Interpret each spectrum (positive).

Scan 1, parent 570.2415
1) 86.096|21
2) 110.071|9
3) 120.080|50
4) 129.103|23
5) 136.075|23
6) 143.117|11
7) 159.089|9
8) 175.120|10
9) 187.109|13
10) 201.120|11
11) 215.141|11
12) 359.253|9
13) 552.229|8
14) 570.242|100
Mass differences fit H2O to 552.229. By mass alone: 110.071 C5H8N3+, 86.096 C5H12N+. Commonly read as 110.071 (histidine immonium), 86.096 (leucine or isoleucine immonium), though other structures fit. No formula scored well. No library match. It comes off at 4.1 min.

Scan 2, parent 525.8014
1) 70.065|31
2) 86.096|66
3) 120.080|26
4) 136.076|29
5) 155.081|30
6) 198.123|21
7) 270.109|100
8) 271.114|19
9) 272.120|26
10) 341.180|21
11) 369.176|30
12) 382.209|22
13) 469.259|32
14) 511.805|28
By mass alone: 155.081 C7H11N2O2+, 136.076 C8H10NO+, 86.096 C5H12N+, 70.065 C4H8N+. Commonly read as 136.076 (tyrosine immonium), 86.096 (leucine or isoleucine immonium), 70.065 (proline immonium), though other structures fit. No formula scored well. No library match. It comes off at 4.1 min.

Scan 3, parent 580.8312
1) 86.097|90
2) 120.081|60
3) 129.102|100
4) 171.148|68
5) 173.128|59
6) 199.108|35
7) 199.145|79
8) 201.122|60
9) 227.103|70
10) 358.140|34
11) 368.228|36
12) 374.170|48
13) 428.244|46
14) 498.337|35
By mass alone: 173.128 C8H17N2O2+, 86.097 C5H12N+. Commonly read as 86.097 (leucine or isoleucine immonium), though other structures fit. No formula scored well. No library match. It comes off at 4.1 min.

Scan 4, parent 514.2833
1) 126.022|64 "C2H8NO3S+"
2) 199.148|15 "C15H19+"
3) 227.143|26 "C16H19O+"
4) 317.226|27 "C24H29+ (loss of C2H15NO7S)"
5) 335.237|100 "C24H31O+ (loss of C2H13NO6S)"
6) 336.240|30
7) 353.249|53
8) 354.251|15
9) 371.257|15 "C24H35O3+ (loss of C2H9NO4S)"
10) 460.251|39 "C26H38NO4S+ (loss of 3 H2O)"
11) 461.254|14
12) 478.262|39 "C26H40NO5S+ (loss of 2 H2O)"
13) 479.265|14
14) 496.273|16 "C26H42NO6S+ (loss of H2O)"
[M+H]+ of C26H43NO7S, probably 7-oxo-taurodeoxycholate, CC(CCC(=O)NCCS(=O)(=O)O)C1CCC2C3C(=O)CC4CC(O)CCC4(C)C3CC(O)C12C. Likely class: Steroids and steroid derivatives. It comes off at 4.1 min.
Chance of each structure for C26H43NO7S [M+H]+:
- 7-oxo-taurodeoxycholate, CC(CCC(=O)NCCS(=O)(=O)O)C1CCC2C3C(=O)CC4CC(O)CCC4(C)C3CC(O)C12C, p=0.70
- none of these, p=0.30

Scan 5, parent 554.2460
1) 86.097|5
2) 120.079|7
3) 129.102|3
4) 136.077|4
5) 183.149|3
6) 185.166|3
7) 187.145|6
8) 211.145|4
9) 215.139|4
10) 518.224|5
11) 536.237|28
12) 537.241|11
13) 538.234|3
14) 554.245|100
Mass differences fit 2 H2O to 518.224. By mass alone: 86.097 C5H12N+. Commonly read as 86.097 (leucine or isoleucine immonium), though other structures fit. Formula candidates: C27H37N3NaO8+, score 0.10. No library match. It comes off at 4.0 min.

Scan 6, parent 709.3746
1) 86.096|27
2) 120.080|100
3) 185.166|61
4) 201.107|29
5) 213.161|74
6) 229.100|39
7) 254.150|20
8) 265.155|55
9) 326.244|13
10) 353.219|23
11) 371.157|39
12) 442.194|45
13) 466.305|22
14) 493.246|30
By mass alone: 86.096 C5H12N+. Commonly read as 86.096 (leucine or isoleucine immonium), though other structures fit. No formula scored well. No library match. It comes off at 4.2 min.

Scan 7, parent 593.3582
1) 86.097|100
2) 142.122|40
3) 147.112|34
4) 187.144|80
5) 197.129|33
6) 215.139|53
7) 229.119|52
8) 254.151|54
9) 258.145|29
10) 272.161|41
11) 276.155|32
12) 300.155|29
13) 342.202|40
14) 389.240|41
By mass alone: 86.097 C5H12N+. Commonly read as 86.097 (leucine or isoleucine immonium), though other structures fit. No formula scored well. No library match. It comes off at 4.1 min.

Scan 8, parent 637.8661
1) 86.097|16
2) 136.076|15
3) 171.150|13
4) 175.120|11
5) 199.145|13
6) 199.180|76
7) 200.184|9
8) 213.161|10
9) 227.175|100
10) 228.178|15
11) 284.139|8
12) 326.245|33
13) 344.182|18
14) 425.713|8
By mass alone: 136.076 C8H10NO+, 86.097 C5H12N+. Commonly read as 136.076 (tyrosine immonium), 86.097 (leucine or isoleucine immonium), though other structures fit. No formula scored well. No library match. It comes off at 4.0 min.

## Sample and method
Source: Mus musculus
Acquired on: impact
Method: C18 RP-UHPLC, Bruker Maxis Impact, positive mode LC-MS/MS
Keywords: GNPS, Metabolomics, mus musculus
